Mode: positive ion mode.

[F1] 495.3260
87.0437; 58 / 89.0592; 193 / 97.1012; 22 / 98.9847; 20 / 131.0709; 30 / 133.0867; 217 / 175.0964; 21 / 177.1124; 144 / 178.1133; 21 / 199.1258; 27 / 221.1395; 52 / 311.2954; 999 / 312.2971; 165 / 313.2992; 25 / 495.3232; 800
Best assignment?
Fragments with one fitting formula: 89.0592 C4H9O2+, 87.0437 C4H7O2+. Commonly read as 89.0592 (polyethylene glycol unit), though other structures fit. Retention 7.9 min.

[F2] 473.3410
83.0841; 45 / 87.0417; 38 / 89.0594; 306 / 95.0850; 37 / 133.0854; 219 / 134.0900; 24 / 155.0968; 45 / 175.1285; 24 / 177.1128; 133 / 221.1402; 56 / 265.1656; 30 / 267.2705; 45 / 311.2938; 999 C20H39O2+ / 312.2979; 184 / 313.3053; 30 / 324.3223; 23 / 363.1725; 23 / 471.3266; 43
Annotation?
Likely Phylloquinone, CC(=CCC1=C(C)C(=O)c2ccccc2C1=O)CCCC(C)CCCC(C)CCCC(C)C or a close isomer (C31H46O2, [M+Na]+). A better scan would help confirm this. Retention 7.9 min.
Structure candidates for C31H46O2 [M+Na]+, most likely first: 0.41 Phylloquinone, CC(=CCC1=C(C)C(=O)c2ccccc2C1=O)CCCC(C)CCCC(C)CCCC(C)C; 0.59 something else

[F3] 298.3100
83.0840; 17 / 97.1017; 24 C7H13+ / 116.1056; 23 / 127.0581; 13 / 159.1105; 12 / 193.9742; 21 / 213.7651; 17 / 219.7904; 23 / 239.2381; 14 / 253.1384; 17 / 256.2293; 23 / 256.2633; 553 C16H34NO+ (loss of C3H6) / 257.2678; 57 / 258.2718; 32 / 298.3102; 999 C19H40NO+ (precursor)
Best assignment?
Ion C19H40NO+, likely [M+H]+ of C19H39NO; structure open. A better scan would help confirm this. Retention 7.9 min.

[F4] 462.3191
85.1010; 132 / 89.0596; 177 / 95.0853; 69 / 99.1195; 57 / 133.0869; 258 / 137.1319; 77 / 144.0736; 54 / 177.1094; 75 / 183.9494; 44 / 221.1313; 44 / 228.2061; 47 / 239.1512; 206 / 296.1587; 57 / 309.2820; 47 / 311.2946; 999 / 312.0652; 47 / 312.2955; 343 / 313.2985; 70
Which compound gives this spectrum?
Fragments with one fitting formula: 137.1319 C10H17+, 95.0853 C7H11+, 89.0596 C4H9O2+, 85.1010 C6H13+. Commonly read as 89.0596 (polyethylene glycol unit), though other structures fit. Retention 7.9 min.

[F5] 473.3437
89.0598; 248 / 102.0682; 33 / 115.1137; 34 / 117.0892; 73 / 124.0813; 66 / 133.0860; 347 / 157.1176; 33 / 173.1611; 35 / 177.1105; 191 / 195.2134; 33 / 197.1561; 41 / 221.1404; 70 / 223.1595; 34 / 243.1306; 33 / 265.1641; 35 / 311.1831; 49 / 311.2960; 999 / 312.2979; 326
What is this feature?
Fragments with one fitting formula: 133.0860 C6H13O3+, 89.0598 C4H9O2+. Commonly read as 133.0860 (polyethylene glycol unit), 89.0598 (polyethylene glycol unit), though other structures fit. Retention 7.9 min.

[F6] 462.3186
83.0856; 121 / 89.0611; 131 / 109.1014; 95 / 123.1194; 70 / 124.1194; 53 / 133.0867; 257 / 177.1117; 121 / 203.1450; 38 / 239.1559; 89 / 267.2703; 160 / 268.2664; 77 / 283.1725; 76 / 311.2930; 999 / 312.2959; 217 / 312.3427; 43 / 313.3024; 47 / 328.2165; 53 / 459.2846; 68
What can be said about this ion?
Fragments with one fitting formula: 109.1014 C8H13+, 83.0856 C6H11+. Retention 8.0 min.

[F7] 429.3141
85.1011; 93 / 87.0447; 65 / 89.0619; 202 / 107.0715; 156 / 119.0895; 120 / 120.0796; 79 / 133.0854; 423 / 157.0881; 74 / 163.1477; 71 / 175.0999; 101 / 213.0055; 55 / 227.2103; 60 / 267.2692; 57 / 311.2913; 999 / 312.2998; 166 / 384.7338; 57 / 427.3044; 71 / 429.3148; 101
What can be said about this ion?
Fragments with one fitting formula: 163.1477 C12H19+, 133.0854 C6H13O3+, 85.1011 C6H13+. Commonly read as 133.0854 (polyethylene glycol unit), though other structures fit. Retention 8.0 min.

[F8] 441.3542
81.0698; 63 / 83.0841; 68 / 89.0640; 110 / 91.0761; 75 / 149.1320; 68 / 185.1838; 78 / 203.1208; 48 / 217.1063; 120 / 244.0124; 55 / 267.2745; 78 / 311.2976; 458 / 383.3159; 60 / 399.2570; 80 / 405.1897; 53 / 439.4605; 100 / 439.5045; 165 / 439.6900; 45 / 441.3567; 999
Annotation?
Best ion formula, uncertain: C24H50NaO5+. Another ion of the same compound would help confirm this. Retention 8.0 min.

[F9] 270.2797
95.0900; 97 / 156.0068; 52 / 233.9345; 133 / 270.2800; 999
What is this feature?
Composition C17H36NO+; not identified further. A better scan would help confirm this. Retention 8.0 min.

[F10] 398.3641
86.0965; 931 C5H12N+ / 95.0837; 29 / 110.1026; 33 / 132.1026; 999 C6H14NO2+ / 133.1055; 92 / 173.1321; 47 C13H17+ / 187.1494; 24 / 201.1622; 47 / 249.2699; 45 / 267.2698; 78 / 352.3489; 51 / 379.3026; 25 / 380.3529; 26 / 381.3547; 53 / 383.3282; 30 / 396.3298; 28 / 396.3694; 42 / 398.3613; 216 C24H48NO3+ (precursor)
What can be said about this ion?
Ion C24H48NO3+, likely [M+H]+ of C24H47NO3; structure open. A better scan would help confirm this. Retention 8.0 min.
Structure candidates for C24H47NO3 [M+H]+, most likely first: 0.28 4-methyl-2-(octadecanoylamino)pentanoic acid, CCCCCCCCCCCCCCCCCC(=O)NC(CC(C)C)C(=O)O; 0.16 2-(octadecanoylamino)hexanoic acid, CCCCCCCCCCCCCCCCCC(=O)NC(CCCC)C(=O)O; 0.56 something else

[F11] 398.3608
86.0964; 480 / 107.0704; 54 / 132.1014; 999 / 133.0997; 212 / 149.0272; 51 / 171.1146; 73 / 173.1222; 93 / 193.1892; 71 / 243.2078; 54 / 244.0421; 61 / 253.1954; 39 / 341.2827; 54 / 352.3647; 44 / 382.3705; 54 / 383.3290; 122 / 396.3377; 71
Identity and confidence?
Fragments with one fitting formula: 132.1014 C6H14NO2+, 107.0704 C4H11O3+, 86.0964 C5H12N+. Commonly read as 86.0964 (leucine or isoleucine immonium), though other structures fit. Retention 8.1 min.

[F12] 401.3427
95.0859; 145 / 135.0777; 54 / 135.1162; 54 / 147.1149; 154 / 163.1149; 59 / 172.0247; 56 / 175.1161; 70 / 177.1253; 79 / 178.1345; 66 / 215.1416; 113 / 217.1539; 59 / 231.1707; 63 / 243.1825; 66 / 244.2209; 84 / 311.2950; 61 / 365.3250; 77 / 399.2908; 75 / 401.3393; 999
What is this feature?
Composition C27H45O2+; not identified further. A better scan would help confirm this. Retention 8.1 min.

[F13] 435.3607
98.9836; 999 H4O4P+ / 100.9887; 83 / 109.1020; 45 C8H13+ / 115.0804; 106 / 116.9946; 146 / 170.1954; 63 / 214.9839; 131 / 236.0619; 65 / 283.2639; 68 / 417.3681; 75 / 433.3070; 45
Annotation?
Tentatively Tris(2-ethylhexyl)phosphate, CCCCC(CC)COP(=O)(OCC(CC)CCCC)OCC(CC)CCCC (C24H51O4P, [M+H]+). A better scan would help confirm this. Retention 8.1 min.
Structure candidates for C24H51O4P [M+H]+, most likely first: 0.62 Tris(2-ethylhexyl)phosphate, CCCCC(CC)COP(=O)(OCC(CC)CCCC)OCC(CC)CCCC; 0.07 dodecyl dihexyl phosphate, CCCCCCCCCCCCOP(=O)(OCCCCCC)OCCCCCC; 0.05 trioctyl phosphate, CCCCCCCCOP(=O)(OCCCCCCCC)OCCCCCCCC; 0.03 didodecyl hydrogen phosphate, CCCCCCCCCCCCOP(=O)(O)OCCCCCCCCCCCC; 0.23 something else

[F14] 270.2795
84.0814; 22 C5H10N+ / 88.0758; 16 C4H10NO+ / 236.8786; 11 / 270.2789; 999 C17H36NO+ (precursor)
What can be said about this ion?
Ion C17H36NO+, likely [M+H]+ of C17H35NO; structure open. Retention 8.1 min.
Structure candidates for C17H35NO [M+H]+, most likely first: 0.25 Capsi-amide, CC(=O)NCCCCCCCCCCCCC(C)C; 0.04 2-(4-decylpiperidin-1-yl)ethanol, CCCCCCCCCCC1CCN(CCO)CC1; 0.71 something else

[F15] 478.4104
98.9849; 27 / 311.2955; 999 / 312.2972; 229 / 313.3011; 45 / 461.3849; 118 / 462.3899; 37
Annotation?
Composition C26H56NO6+; not identified further. Some main peaks are unassigned, so the spectrum may be mixed. Retention 8.2 min.

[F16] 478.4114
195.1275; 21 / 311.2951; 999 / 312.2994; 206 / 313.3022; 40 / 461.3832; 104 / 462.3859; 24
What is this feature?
Composition C26H56NO6+; not identified further. Some main peaks are unassigned, so the spectrum may be mixed. Retention 8.2 min.

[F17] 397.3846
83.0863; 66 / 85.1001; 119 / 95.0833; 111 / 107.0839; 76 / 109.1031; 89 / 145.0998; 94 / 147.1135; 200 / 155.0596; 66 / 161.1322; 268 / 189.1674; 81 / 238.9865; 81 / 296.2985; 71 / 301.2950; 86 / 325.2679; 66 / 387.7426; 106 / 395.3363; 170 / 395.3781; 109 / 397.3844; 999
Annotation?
Best ion formula, uncertain: C29H49+. A better scan would help confirm this. Retention 8.3 min.

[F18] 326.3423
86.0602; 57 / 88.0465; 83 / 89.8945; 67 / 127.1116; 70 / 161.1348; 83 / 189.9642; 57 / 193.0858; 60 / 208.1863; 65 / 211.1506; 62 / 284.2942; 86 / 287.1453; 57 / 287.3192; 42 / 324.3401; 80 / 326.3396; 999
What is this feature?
Composition C21H44NO+; not identified further. A better scan would help confirm this. Retention 8.3 min.

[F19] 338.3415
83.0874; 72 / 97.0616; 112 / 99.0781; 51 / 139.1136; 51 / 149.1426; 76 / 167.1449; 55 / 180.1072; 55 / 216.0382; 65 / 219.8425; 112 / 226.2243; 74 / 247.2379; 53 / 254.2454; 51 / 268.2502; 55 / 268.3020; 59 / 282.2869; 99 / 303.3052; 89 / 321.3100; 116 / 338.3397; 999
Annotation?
Composition C22H44NO+; not identified further. A better scan would help confirm this. Retention 8.3 min.

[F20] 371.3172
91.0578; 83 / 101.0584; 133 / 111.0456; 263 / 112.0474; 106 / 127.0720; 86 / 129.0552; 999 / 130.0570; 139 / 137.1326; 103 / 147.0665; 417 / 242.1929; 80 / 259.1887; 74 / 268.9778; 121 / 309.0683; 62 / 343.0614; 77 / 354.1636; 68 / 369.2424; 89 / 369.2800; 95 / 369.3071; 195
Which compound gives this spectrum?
Best ion formula, uncertain: C22H43O4+. A better scan would help confirm this. Retention 8.3 min.

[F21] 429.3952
85.1014; 31 / 109.1009; 999 C8H13+ / 110.1050; 27 / 127.1114; 131 C8H15O+ / 265.0874; 26 / 267.2641; 26 / 393.3742; 162 / 394.3746; 37 / 412.3865; 68 / 427.3055; 109
What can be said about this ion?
Composition C26H53O4+; not identified further. A better scan would help confirm this. Retention 8.4 min.

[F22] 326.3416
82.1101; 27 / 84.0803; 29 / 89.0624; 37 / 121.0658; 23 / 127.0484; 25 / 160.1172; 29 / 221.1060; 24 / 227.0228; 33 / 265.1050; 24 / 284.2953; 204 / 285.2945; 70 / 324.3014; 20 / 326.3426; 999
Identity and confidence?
Best ion formula, uncertain: C21H44NO+. Retention 8.4 min.

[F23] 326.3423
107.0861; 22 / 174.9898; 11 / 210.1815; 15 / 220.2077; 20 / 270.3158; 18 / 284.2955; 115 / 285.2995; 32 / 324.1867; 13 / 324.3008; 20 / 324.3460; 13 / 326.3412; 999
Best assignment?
Best ion formula, uncertain: C21H44NO+. Retention 8.4 min.

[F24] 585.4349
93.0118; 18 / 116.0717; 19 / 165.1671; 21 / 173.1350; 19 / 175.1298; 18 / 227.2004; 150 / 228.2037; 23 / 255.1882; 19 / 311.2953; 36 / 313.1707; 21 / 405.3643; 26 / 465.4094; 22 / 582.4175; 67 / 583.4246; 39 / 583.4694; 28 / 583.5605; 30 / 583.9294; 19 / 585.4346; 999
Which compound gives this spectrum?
Best ion formula, uncertain: C31H62NaO8+. A better scan would help confirm this. Retention 8.5 min.

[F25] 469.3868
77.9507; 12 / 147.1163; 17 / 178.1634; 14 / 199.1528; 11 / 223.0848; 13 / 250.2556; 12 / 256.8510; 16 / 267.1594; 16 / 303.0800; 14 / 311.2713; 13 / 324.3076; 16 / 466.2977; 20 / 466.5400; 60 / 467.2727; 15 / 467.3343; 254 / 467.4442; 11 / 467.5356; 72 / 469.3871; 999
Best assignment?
Best ion formula, uncertain: C26H54NaO5+. Another ion of the same compound would help confirm this. Retention 8.5 min.

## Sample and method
Organism or sample type: Homo sapiens
MS platform: maXis impact HD
Study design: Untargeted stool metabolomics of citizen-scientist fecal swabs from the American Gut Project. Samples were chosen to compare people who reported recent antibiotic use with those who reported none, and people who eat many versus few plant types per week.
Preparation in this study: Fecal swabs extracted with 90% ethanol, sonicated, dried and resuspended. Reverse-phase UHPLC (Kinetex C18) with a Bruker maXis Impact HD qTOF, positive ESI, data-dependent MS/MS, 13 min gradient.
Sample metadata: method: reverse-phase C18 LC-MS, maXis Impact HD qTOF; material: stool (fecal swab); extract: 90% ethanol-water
Title: American Gut Phase 1 - Metabolomics
MassIVE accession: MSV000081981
